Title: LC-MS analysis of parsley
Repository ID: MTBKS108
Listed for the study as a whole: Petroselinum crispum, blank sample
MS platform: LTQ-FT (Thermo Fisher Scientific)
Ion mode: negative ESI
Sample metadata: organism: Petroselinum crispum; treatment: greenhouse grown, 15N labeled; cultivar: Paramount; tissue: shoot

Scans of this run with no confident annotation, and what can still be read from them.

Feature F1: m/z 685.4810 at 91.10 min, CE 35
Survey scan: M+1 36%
255.233 24 C16H31O2-
279.233 100 C18H31O2-
280.237 14
334.862 4
409.275 5
423.253 7 C20H40O7P-
Assignment: Ion formula probably C38H70O8P-. The call may need more than this one scan. Estimated probability 0.82.
Possible structures for C38H71O8P [M-H]- (probability): CCCCCC=CCC=CCCCCCCCC(=O)OC(COC(=O)CCCCCCCCCCCCCCC)COP(=O)(O)OC, p=22%; CCCCCC=CCC=CCCCCCCCC(=O)OCC(COP(=O)(O)OC)OC(=O)CCCCCCCCCCCCCCC (in silico), p=3%; not listed, p=75%

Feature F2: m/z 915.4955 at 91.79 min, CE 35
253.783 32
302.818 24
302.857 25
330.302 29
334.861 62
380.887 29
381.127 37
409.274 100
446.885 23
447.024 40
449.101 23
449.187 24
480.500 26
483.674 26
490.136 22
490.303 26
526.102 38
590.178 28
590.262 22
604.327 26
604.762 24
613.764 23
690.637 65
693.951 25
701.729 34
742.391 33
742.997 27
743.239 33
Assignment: Ion formula probably C46H75O18-. A better scan would help confirm this. Much of the strong signal is not assigned to this ion.

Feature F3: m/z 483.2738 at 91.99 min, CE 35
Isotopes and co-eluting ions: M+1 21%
137.861 5
137.902 5
195.115 5 C8H20O3P-
255.233 100 C16H31O2-
255.269 7 C17H35O-
268.963 4
279.752 7
334.872 7
391.227 21 C19H36O6P- (loss of C3H8O3)
408.846 4
409.238 6
409.292 12
419.653 5
Assignment: Tentatively the lipid LPG 16:0 (C22H45O9P, [M-H]-). Estimated probability 0.57.

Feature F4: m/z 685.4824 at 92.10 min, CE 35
255.233 23 C16H31O2-
279.233 100 C18H31O2-
280.237 13
423.251 7 C20H40O7P-
Assignment: Tentatively CCCCCC=CCC=CCCCCCCCC(=O)OC(COC(=O)CCCCCCCCCCCCCCC)COP(=O)(O)OC or a related isomer (C38H71O8P, [M-H]-). A better scan would help confirm this. Estimated probability 0.69.

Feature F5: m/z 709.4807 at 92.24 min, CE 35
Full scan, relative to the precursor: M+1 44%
279.233 100 C18H31O2-
280.236 9
447.252 7 C22H40O7P-
Assignment: Tentatively CCCCC=CCC=CCCCCCCCC(=O)OCC(COP(=O)(O)OCC)OC(=O)CCCCCCCC=CCC=CCCCCC or a related isomer (C40H71O8P, [M-H]-). Class: Glycerophospholipids. Estimated probability 0.50.
Possible structures for C40H71O8P [M-H]- (probability): CCCCCC=CCC=CCCCCCCCC(=O)OCC(COP(=O)(O)OC)OC(=O)CCCCCCCC=CCC=CCCCCC, p=28%; CCCCC=CCC=CCCCCCCCC(=O)OCC(COP(=O)(O)OCC)OC(=O)CCCCCCCC=CCC=CCCCCC, p=11%; CCCC=CCC=CCCCCCCCC(=O)OCC(COP(=O)(O)OCCC)OC(=O)CCCCCCCC=CCC=CCCCCC, p=7%; not listed, p=54%

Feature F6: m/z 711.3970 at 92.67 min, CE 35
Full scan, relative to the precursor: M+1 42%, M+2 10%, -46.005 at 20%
279.233 100 C18H31O2-
280.237 74
281.248 9 C18H33O2-
447.254 7
448.252 9
690.630 10
Assignment: Ion formula C37H59O13-; adduct and structure open. A better scan would help confirm this. Estimated probability 0.94.

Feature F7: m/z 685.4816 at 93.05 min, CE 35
255.233 23 C16H31O2-
279.233 100 C18H31O2-
280.237 14
423.251 7 C20H40O7P-
Assignment: Ion formula probably C38H70O8P-. A better scan would help confirm this. Estimated probability 0.73.

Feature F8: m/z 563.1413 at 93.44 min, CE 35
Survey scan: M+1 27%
171.813 7
246.218 5
246.262 6
255.759 5
268.965 6
269.046 100 C15H9O5-
302.099 7
333.677 5
334.853 5
337.282 5
356.268 5
368.357 9
368.421 5
409.272 12
424.719 5
431.099 29 C21H19O10- (loss of C5H8O4)
438.434 6
438.507 4
443.474 5
450.666 10
475.786 6
480.489 5
480.541 5
500.543 7
501.516 6
502.289 13
525.962 6
552.303 5
Assignment: Ion formula probably C26H27O14-. Estimated probability 0.85.
Possible structures for C26H28O14 [M-H]- (probability): Apiin, O=c1cc(-c2ccc(O)cc2)oc2cc(OC3OC(CO)C(O)C(O)C3OC3OCC(O)(CO)C3O)cc(O)c12, p=9%; O=c1cc(OC2OC(CO)C(O)C(O)C2OC2OCC(O)(CO)C2O)cc2oc(-c3ccc(O)cc3)cc(O)c1-2, p=5%; O=c1cc(-c2ccc(O)cc2)oc2cc(OC3OC(CO)C(OC4OCC(O)(CO)C4O)C(O)C3O)cc(O)c12, p=5%; lucidin 3-O-beta-primveroside, O=C1c2ccccc2C(=O)c2c1cc(OC1OC(COC3OCC(O)C(O)C3O)C(O)C(O)C1O)c(CO)c2O, p=4%; not listed, p=77%

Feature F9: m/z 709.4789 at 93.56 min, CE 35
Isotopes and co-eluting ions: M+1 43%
278.964 6
279.233 100 C18H31O2-
280.237 86
281.249 20 C18H33O2-
343.360 8
358.872 4
359.088 4
409.275 12
415.390 5
457.317 5
471.917 9
502.291 9
529.684 4
581.694 5
Assignment: [M-H]- of C40H71O8P; probably CCCCCC=CCC=CCCCCCCCC(=O)OCC(COP(=O)(O)OC)OC(=O)CCCCCCCC=CCC=CCCCCC or a near isomer. Class: Glycerophospholipids. Estimated probability 0.74.
Possible structures for C40H71O8P [M-H]- (probability): CCCCCC=CCC=CCCCCCCCC(=O)OCC(COP(=O)(O)OC)OC(=O)CCCCCCCC=CCC=CCCCCC, p=4%; CCCC=CCC=CCCCCCCCC(=O)OCC(COP(=O)(O)OCCC)OC(=O)CCCCCCCC=CCC=CCCCCC, p=3%; CCCCC=CCC=CCCCCCCCC(=O)OCC(COP(=O)(O)OCC)OC(=O)CCCCCCCC=CCC=CCCCCC, p=3%; not listed, p=90%

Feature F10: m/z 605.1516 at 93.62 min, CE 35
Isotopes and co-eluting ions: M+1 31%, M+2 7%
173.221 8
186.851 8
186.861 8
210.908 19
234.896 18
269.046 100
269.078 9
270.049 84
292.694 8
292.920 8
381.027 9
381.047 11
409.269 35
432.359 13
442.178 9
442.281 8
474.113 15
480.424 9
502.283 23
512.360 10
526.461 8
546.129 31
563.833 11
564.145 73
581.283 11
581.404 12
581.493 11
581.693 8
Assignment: Ion formula C28H29O15-; adduct and structure open.

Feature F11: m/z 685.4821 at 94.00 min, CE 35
255.233 22 C16H31O2-
279.233 100 C18H31O2-
280.237 17
423.249 4
502.276 4
Assignment: Tentatively the lipid PA 35:2 (C38H71O8P, [M-H]-). A better scan would help confirm this. Estimated probability 0.69.

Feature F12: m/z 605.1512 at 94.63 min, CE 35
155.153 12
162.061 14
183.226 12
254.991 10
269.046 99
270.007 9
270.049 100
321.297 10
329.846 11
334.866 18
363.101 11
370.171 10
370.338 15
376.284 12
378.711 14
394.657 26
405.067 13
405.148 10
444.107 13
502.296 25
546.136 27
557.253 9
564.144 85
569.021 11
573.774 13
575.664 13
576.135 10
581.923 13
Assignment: Likely formula C28H30O15 ([M-H]-, ion C28H29O15-).

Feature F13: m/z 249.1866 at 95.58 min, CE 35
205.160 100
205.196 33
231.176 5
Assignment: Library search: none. Ranked ion formulas (unconfirmed): C16H25O2- (score 0.77, explains 45%). Top candidate: [M-H]- of C16H26O2. If C16H25O2-: main product ions: 231.176 C16H23O-, 205.196 C15H25-, 205.160 C14H21O-. Mass differences fit CO2 to 205.196.

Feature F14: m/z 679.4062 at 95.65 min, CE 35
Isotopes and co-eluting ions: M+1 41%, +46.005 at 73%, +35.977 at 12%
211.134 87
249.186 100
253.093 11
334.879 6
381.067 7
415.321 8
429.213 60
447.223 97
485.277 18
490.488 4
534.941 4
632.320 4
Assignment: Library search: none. Ranked ion formulas (unconfirmed): C37H59O11- (score 0.82, explains 68%). Top candidate: [M-H]- of C37H60O11. If C37H59O11-: main product ions: 485.277 C25H41O9-, 447.223 C21H35O10-, 429.213 C21H33O9-, 415.321 C27H43O3-, 253.093 C9H17O8-, 249.186 C16H25O2-, 211.134 C12H19O3-.

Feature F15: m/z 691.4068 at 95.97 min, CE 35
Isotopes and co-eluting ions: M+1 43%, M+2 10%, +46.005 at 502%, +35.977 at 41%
205.123 8 C13H17O2-
223.134 71 C13H19O3-
249.186 76 C16H25O2-
253.093 8 C9H17O8-
441.213 25 C22H33O9-
459.224 100 C22H35O10-
485.274 7 C25H41O9-
502.306 7
525.196 5
Assignment: Ion formula probably C38H59O11-. A better scan would help confirm this. Estimated probability 0.76.

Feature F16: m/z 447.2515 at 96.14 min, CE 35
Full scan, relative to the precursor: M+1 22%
279.233 100 C18H31O2- (loss of C4H9O5P)
Assignment: Ion formula probably C22H40O7P-. Estimated probability 0.76.
Possible structures for C22H41O7P [M-H]- (probability): CCCCCC=CCC=CCCCCCCCC(=O)OCC(O)COP(=O)(O)OC, p=35%; not listed, p=65%

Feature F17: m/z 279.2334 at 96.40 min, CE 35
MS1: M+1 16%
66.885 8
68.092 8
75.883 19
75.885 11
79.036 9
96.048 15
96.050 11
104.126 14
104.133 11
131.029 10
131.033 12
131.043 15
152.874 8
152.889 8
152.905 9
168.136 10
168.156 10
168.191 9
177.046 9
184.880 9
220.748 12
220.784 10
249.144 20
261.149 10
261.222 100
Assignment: Ion formula probably C18H31O2-. Much of the strong signal is not assigned to this ion.

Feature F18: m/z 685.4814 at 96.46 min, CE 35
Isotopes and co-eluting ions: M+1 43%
255.233 22 C16H31O2-
279.233 100 C18H31O2-
280.237 12
423.253 7 C20H40O7P-
Assignment: Tentatively CCCCCCCC=CCCCCCCCC(=O)OCC(COP(=O)(O)OC)OC(=O)CCCCCCCC=CCCCCCCC or a related isomer (C38H71O8P, [M-H]-). Class: Glycerophospholipids. Estimated probability 0.53.
Possible structures for C38H71O8P [M-H]- (probability): CCCCCC=CCC=CCCCCCCCC(=O)OCC(COP(=O)(O)OC)OC(=O)CCCCCCCCCCCCCCC (in silico), p=13%; CCCCCCC=CCCCCCCCC(=O)OCC(COP(=O)(O)OC)OC(=O)CCCCCCCC=CCCCCCCCC, p=11%; CCCCCCCC=CCCCCCCCC(=O)OCC(COP(=O)(O)OC)OC(=O)CCCCCCCC=CCCCCCCC, p=4%; not listed, p=72%

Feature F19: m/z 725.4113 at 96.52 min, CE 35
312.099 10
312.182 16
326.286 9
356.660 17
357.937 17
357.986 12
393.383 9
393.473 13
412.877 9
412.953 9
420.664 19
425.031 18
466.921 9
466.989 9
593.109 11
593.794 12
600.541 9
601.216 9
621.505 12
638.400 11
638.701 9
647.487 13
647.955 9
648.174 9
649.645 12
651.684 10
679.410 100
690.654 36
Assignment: Ion formula probably C38H61O13-. Much of the strong signal is not assigned to this ion.
